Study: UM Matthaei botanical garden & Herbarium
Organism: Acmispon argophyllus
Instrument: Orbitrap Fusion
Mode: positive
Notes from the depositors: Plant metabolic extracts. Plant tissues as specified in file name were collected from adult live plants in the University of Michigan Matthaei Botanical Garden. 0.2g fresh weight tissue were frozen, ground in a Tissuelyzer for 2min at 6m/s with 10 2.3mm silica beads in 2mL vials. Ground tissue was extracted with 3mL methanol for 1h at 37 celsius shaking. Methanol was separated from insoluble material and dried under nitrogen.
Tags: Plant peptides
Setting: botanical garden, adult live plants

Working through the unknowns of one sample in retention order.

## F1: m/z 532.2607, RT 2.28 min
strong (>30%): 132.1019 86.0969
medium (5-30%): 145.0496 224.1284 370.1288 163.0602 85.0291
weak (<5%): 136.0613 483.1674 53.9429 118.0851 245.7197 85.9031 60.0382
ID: Tentative formulas, best first: C21H42NO14+ (68% of fragment height). Under C21H42NO14+: fragments: 224.1284 C12H18NO3+, 163.0602 C6H11O5+, 145.0496 C6H9O4+, 85.0291 C4H5O2+. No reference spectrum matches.

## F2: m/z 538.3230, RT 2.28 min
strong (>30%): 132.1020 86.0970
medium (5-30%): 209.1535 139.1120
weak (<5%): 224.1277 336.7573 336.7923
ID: Tentative formulas, best first: C25H48NO11+ (76% of fragment height). Under C25H48NO11+: peaks explained: 224.1277 C12H18NO3+, 209.1535 C13H21O2+, 139.1120 C9H15O+. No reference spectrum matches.

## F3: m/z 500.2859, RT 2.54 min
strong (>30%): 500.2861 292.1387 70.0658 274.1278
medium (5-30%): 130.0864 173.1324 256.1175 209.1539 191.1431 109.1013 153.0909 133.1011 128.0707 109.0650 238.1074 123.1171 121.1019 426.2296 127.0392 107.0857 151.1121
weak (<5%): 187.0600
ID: Tentative formulas, best first: C25H42NO9+ (100% of fragment height). Under C25H42NO9+: fragments: 292.1387 C12H22NO7+, 274.1278 C12H20NO6+, 256.1175 C12H18NO5+, 238.1074 C12H16NO4+, 209.1539 C13H21O2+, 191.1431 C13H19O+, 187.0600 C8H11O5+, 173.1324 C13H17+, 153.0909 C9H13O2+, 151.1121 C10H15O+, 133.1011 C10H13+, 127.0392 C6H7O3+, 123.1171 C9H15+, 121.1019 C9H13+, 109.1013 C8H13+, 109.0650 C7H9O+, 107.0857 C8H11+. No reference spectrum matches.
